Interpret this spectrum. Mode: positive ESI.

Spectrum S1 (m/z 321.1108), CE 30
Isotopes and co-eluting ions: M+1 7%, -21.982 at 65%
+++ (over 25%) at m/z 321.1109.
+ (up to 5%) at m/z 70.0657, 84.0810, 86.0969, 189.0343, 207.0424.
Small ions: 86.0969 C5H12N+, 84.0810 C5H10N+, 70.0657 C4H8N+. Retention 358 s.

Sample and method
Organism or sample type: Mus musculus
MS platform: Thermo Q Exactive Orbitrap
Study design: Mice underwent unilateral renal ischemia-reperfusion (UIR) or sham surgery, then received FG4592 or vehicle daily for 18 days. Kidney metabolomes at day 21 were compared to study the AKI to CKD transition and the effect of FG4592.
Material: kidney
Treatment: unilateral ischemia-reperfusion (UIR)
Method: positive mode
Time: day 21 after surgery
Strain: C57BL/6
Title: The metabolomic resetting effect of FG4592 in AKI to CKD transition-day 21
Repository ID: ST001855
